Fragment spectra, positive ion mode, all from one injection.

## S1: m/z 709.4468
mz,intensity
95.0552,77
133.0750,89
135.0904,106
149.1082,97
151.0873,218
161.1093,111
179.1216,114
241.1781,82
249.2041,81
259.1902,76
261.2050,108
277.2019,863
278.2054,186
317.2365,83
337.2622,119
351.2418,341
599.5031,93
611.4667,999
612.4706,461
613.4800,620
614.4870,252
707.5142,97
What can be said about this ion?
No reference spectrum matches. No formula scored well. Precursor loses H3PO4 to 611.4667. tR 367 s.

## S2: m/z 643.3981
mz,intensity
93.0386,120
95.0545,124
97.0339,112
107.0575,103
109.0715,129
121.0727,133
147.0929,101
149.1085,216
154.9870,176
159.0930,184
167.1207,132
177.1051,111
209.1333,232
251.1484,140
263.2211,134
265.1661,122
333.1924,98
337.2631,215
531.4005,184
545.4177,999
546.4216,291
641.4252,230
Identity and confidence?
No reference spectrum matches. No formula scored well. Precursor loses H3PO4 to 545.4177. tR 369 s.

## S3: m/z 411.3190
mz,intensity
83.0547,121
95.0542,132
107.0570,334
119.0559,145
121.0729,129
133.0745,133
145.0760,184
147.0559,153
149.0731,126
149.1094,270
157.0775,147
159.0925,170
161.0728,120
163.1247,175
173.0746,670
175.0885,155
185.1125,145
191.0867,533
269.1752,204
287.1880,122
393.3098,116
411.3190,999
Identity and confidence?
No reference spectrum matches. No formula scored well. Low-mass fragments fit 145.0760 C9H9N2+. tR 388 s.

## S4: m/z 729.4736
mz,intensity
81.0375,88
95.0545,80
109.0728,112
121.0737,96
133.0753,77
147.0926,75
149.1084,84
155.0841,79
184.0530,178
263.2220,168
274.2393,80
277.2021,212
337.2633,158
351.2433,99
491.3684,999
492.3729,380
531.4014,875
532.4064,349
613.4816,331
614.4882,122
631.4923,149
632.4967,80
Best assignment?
Best ion formula, uncertain: C39H70O10P+. This ion alone may not settle the call. tR 389 s.

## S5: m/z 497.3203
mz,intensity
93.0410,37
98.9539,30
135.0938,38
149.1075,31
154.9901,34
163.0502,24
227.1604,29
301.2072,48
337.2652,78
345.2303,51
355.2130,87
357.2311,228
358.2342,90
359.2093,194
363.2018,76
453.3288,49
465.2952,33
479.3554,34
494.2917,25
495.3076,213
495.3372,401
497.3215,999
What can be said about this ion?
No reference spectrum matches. No formula scored well. Precursor loses CO2 to 453.3288. Low-mass fragments fit 149.1075 C9H13N2+. tR 389 s.

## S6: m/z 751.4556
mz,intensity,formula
120.9398,32,
184.0531,33,
277.2009,37,
317.1989,22,
335.2095,23,
380.3072,24,
457.2263,25,
467.3715,31,
513.3493,29,
599.5024,43,C37H68NaO4+
613.5154,40,
615.4869,24,
617.4542,34,
635.4652,98,
636.4658,46,
651.4583,33,
653.4760,999,C39H66NaO6+ loss of H3PO4
654.4794,449,
655.4825,134,
656.4970,25,
733.4420,33,
751.4563,344,precursor
What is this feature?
Best ion formula, uncertain: C39H69NaO10P+. This ion alone may not settle the call. tR 389 s.

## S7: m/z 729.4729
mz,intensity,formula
95.0545,82,
109.0722,141,
121.0726,67,
123.0899,79,
149.1082,90,
155.0828,64,C5H16O3P+
184.0516,183,C12H8O2+•
229.1276,67,
263.2216,146,C14H31O4+
277.2031,210,
337.2627,157,
351.2435,71,
491.3696,845,
492.3732,289,
493.3763,68,
531.4020,999,C33H55O5+
532.4048,367,
533.4068,76,
613.4807,210,
614.4883,106,
631.4938,152,C39H67O6+ loss of H3PO4
632.4949,72,
What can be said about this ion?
Best ion formula, uncertain: C39H70O10P+. This ion alone may not settle the call. tR 390 s.

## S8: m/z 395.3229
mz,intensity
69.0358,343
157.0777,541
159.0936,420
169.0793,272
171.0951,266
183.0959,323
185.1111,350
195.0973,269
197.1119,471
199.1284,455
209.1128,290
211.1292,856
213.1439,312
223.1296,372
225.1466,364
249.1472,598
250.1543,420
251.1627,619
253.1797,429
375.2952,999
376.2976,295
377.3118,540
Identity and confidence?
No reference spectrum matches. No formula scored well. Precursor loses H2O to 377.3118. tR 393 s.

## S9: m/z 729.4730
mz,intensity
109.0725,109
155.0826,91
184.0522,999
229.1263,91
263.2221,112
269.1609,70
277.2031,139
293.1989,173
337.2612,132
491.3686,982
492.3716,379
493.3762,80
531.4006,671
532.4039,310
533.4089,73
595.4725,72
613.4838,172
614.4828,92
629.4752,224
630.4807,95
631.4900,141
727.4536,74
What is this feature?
Best ion formula, uncertain: C39H70O10P+. This ion alone may not settle the call. tR 394 s.

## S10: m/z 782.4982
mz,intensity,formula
120.9389,79,
184.0522,966,
185.0562,53,
207.9790,999,
208.9817,40,
239.2182,21,
575.5007,188,
576.5061,73,
597.4821,81,
598.4877,42,
599.4995,66,C37H68NaO4+
600.5027,20,
683.4862,23,
685.5056,26,
695.4670,44,
696.4700,21,
782.4968,155,precursor
Identity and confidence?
Probably PS 34:2, C40H74NO10P, as [M+Na]+. This ion alone may not settle the call. tR 396 s.

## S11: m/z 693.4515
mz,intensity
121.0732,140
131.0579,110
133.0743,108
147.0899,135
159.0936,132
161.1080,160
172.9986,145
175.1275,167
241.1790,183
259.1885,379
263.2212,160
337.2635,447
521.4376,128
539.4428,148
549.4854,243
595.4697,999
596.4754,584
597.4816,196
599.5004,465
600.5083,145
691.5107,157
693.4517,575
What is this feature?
Best ion formula, uncertain: C39H66O8P+. This scan alone may not settle the call. tR 399 s.

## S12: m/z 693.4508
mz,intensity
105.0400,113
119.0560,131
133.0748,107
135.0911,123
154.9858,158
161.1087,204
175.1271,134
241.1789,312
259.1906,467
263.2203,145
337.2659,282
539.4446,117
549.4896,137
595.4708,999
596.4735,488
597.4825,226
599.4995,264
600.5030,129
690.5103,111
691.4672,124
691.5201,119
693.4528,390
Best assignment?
Best ion formula, uncertain: C39H66O8P+. This scan alone may not settle the call. tR 400 s.

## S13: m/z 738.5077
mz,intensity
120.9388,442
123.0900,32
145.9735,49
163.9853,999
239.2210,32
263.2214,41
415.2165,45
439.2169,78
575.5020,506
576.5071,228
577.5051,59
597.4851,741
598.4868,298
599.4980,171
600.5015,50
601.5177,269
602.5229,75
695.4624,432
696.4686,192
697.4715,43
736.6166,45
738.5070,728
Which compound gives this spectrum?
Best ion formula, uncertain: C41H73NO8P+. This ion alone may not settle the call. tR 401 s.

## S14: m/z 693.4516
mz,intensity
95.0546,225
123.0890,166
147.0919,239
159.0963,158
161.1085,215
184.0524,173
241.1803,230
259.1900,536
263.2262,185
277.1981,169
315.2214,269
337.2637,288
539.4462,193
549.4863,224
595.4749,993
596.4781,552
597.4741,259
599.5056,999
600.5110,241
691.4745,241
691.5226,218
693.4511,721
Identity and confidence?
Best ion formula, uncertain: C39H66O8P+. This scan alone may not settle the call. tR 402 s.

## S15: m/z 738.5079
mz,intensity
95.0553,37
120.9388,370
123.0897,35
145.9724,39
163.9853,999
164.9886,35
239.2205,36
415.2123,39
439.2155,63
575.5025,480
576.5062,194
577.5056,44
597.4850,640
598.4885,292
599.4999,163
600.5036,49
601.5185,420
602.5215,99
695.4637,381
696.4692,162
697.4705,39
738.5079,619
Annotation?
Best ion formula, uncertain: C41H73NO8P+. This ion alone may not settle the call. tR 403 s.

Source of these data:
Organism or sample type: Clitocybe salmonilamella
Acquired on: impact HD
Sample: material: mushroom fruiting body tissue; setting: wild collected, mushroom festival, rural; extract: methanol
Project: Mount Pisgah Mushrooms 2019 Samples
Keywords: Mushrooms, Mount Pisgah
